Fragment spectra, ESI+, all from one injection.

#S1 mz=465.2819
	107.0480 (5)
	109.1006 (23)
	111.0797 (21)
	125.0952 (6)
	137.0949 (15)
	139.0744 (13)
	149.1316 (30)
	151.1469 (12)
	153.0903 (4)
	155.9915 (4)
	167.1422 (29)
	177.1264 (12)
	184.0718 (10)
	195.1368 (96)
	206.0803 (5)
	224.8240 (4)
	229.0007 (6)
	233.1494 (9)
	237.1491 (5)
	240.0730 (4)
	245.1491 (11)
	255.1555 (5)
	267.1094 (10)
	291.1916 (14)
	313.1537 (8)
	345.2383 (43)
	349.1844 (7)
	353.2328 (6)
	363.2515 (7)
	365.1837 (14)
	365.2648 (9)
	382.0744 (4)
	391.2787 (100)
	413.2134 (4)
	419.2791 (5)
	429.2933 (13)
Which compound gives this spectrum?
Low-mass fragments fit 167.1422 C11H19O+, 151.1469 C11H19+, 149.1316 C11H17+, 111.0797 C7H11O+, 109.1006 C8H13+. RT = 17.1 min

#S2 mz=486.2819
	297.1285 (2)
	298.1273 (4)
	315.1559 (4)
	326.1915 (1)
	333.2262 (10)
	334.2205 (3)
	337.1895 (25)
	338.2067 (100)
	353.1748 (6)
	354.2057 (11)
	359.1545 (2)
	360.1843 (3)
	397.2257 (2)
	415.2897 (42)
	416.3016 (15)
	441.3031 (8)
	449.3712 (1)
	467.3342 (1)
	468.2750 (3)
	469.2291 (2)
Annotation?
Peaks explained: 354.2057 C22H28NO3+, 333.2262 C17H33O6+. Tentative composition C28H40NO6+. RT = 17.4 min

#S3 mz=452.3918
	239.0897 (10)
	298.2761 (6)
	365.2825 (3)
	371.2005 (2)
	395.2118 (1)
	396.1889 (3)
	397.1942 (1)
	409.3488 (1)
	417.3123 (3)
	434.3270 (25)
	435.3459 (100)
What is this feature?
Tentative composition C24H54NO6+. A better scan would help confirm this. Much of the strong signal is not assigned to this ion. RT = 20.7 min

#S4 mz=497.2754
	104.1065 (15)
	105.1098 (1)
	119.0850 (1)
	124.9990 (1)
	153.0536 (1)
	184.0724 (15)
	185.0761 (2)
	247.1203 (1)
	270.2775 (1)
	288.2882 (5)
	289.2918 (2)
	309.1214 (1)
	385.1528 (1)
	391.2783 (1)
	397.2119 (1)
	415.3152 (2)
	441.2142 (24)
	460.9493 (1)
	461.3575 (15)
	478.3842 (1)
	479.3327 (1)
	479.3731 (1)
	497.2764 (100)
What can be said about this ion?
Losses from the precursor: C4H8 to 441.2142. Low-mass fragments fit 104.1065 C5H14NO+. Possible markers: 104.1065 (choline). RT = 21.3 min

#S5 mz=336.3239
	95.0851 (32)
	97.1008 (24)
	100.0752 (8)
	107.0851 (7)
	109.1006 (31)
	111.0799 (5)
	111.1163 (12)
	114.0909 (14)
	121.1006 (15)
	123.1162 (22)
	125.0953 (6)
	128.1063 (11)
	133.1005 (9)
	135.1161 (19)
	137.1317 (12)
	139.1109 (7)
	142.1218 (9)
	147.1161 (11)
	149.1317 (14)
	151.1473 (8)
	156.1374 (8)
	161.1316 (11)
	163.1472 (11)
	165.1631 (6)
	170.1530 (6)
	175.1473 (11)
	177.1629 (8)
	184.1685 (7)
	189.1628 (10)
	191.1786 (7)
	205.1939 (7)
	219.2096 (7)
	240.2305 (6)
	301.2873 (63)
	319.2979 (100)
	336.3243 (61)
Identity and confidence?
Losses from the precursor: NH3 to 319.2979, H2O + NH3 to 301.2873. Peaks explained: 319.2979 C22H39O+, 301.2873 C22H37+, 109.1006 C8H13+, 95.0851 C7H11+. Tentatively the lipid FA 22:2 amide (C22H41NO, [M+H]+). RT = 26.3 min

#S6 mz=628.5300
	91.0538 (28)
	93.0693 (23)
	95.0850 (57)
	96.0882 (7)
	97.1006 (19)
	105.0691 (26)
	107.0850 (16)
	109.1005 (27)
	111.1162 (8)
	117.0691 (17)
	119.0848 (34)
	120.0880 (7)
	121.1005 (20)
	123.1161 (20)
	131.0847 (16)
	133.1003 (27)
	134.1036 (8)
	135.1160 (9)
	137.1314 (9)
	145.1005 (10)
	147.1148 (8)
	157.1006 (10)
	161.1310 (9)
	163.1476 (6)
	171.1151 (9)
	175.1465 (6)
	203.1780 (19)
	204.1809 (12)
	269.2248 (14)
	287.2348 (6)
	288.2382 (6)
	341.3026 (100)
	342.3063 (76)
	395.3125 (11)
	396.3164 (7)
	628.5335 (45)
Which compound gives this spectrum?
Low-mass fragments fit 133.1003 C10H13+, 119.0848 C9H11+, 109.1005 C8H13+, 95.0850 C7H11+, 91.0538 C7H7+. Possible markers: 91.0538 (benzyl or tropylium). RT = 35.3 min

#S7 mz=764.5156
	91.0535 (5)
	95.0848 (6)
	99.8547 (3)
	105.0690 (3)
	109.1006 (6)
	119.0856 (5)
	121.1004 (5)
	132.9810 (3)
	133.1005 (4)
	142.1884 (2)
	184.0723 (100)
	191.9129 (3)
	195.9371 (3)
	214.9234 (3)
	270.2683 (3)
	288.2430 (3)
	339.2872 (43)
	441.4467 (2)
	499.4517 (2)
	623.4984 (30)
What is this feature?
Losses from the precursor: C2H8NO4P to 623.4984. Assigned ions: 339.2872 C21H39O3+, 184.0723 C5H15NO4P+, 109.1006 C8H13+, 95.0848 C7H11+. Tentative composition C43H75NO8P+. Class: Glycerophospholipids. RT = 36.6 min

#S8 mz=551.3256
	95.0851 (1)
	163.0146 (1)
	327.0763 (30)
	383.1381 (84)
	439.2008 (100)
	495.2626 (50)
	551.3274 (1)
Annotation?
Losses from the precursor: C4H8 to 495.2626. Assigned ions: 495.2626 C30H40O4P+, 439.2008 C26H32O4P+, 383.1381 C22H24O4P+. [M+H]+ of C34H47O4P; a weak lead is bis(2,4-ditert-butylphenyl) phenyl phosphate, CC(C)(C)c1ccc(OP(=O)(Oc2ccccc2)Oc2ccc(C(C)(C)C)cc2C(C)(C)C)c(C(C)(C)C)c1 or something close to it. Class: Organic phosphoric acids and derivatives. RT = 40.4 min.
Ranked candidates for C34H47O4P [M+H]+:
bis(2,4-ditert-butylphenyl) phenyl phosphate, CC(C)(C)c1ccc(OP(=O)(Oc2ccccc2)Oc2ccc(C(C)(C)C)cc2C(C)(C)C)c(C(C)(C)C)c1: 0.34
something else: 0.66

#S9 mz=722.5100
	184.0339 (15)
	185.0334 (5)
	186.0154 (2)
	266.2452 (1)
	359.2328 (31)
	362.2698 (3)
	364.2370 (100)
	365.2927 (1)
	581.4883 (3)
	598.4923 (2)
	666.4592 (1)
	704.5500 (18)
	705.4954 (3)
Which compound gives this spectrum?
Ion formula C41H73NO7P+; adduct and structure open. Class: Glycerophospholipids. A better scan would help confirm this. RT = 40.8 min

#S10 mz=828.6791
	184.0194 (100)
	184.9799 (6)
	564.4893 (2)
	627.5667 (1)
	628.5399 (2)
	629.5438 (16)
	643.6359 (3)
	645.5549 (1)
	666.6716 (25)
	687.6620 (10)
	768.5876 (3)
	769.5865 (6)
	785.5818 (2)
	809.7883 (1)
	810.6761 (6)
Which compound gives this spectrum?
Losses from the precursor: C2H8NO4P to 687.6620. Main product ions: 687.6620 C46H87O3+, 666.6716 C43H88NO3+. Tentative composition C48H95NO7P+. Much of the strong signal is not assigned to this ion. RT = 56.5 min

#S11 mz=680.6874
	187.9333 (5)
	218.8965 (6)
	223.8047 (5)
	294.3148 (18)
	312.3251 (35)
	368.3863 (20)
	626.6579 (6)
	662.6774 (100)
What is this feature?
Losses from the precursor: H2O to 662.6774. Fragment formulas: 662.6774 C44H88NO2+, 626.6579 C44H84N+, 368.3863 C24H50NO+, 312.3251 C20H42NO+, 294.3148 C20H40N+. Probably Cer 44:0;O2, C44H89NO3, as [M+H]+. RT = 64.1 min

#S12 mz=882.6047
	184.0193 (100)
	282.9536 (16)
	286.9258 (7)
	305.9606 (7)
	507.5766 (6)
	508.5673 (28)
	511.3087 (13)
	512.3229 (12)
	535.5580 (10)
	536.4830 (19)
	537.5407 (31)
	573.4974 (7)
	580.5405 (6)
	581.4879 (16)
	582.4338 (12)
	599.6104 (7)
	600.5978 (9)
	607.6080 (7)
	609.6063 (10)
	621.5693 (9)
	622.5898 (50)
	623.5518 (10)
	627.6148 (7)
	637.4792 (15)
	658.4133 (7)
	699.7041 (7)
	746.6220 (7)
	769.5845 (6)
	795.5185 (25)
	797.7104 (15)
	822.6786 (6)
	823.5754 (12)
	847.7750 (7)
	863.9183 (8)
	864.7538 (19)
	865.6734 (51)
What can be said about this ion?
Tentative composition C45H89NO13P+. Another ion of the same compound would help confirm this. RT = 64.3 min

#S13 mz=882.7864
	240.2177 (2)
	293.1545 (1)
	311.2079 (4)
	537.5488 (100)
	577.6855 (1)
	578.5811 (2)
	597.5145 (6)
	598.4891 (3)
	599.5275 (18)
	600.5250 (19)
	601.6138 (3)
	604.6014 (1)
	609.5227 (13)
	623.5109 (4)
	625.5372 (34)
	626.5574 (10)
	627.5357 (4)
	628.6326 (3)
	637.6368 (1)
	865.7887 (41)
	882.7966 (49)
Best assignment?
Tentative composition C57H104NO5+. A better scan would help confirm this. RT = 69.2 min

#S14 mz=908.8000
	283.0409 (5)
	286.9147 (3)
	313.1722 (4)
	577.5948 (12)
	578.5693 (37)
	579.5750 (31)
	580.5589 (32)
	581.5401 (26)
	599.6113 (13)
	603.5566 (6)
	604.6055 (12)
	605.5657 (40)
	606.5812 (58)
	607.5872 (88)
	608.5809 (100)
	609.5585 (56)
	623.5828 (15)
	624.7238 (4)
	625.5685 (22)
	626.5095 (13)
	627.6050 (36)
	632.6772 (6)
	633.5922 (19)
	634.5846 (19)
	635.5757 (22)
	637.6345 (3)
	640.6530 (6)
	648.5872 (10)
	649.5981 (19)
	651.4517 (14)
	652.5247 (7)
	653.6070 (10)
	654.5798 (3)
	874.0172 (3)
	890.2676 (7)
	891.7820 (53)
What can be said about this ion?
Main product ions: 633.5922 C45H77O+, 627.6050 C43H79O2+, 626.5095 C40H68NO4+, 609.5585 C42H73O2+, 606.5812 C39H76NO3+, 599.6113 C42H79O+. Tentative composition C59H106NO5+. RT = 70.2 min

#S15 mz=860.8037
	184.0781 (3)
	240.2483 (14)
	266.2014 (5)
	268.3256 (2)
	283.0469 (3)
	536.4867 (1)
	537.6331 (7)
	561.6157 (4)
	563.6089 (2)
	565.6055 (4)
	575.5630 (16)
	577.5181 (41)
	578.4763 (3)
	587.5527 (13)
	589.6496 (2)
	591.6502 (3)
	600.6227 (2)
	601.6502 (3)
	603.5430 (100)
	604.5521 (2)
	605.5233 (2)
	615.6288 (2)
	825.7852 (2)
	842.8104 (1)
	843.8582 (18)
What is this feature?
Tentative composition C55H106NO5+. Much of the strong signal is not assigned to this ion. RT = 70.7 min

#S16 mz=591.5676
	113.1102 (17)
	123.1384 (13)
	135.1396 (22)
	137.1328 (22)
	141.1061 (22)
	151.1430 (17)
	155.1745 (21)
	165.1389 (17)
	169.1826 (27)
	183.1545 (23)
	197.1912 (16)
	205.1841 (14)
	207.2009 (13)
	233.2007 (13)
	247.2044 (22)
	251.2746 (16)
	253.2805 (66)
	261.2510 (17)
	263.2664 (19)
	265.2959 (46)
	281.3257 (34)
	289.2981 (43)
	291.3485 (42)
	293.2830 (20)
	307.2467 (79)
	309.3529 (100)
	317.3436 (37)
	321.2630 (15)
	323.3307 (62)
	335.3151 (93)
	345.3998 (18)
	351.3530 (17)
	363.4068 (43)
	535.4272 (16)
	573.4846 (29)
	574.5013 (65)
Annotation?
Fragment formulas: 293.2830 C20H37O+, 247.2044 C17H27O+. Tentative composition C39H75O3+. Much of the strong signal is not assigned to this ion. RT = 72.2 min

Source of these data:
Species: Homo sapiens
MS platform: LTQ Orbitrap Velos
Preparation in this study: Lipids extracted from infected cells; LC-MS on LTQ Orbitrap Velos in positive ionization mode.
Sample: dose: MOI 5; method: lipidomics, positive ionization, LTQ Orbitrap Velos; treatment: mock infection; time: 36 h post-infection; strain: 2B4; material: cells
Title: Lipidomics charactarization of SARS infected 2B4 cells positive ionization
Keywords: proteomics
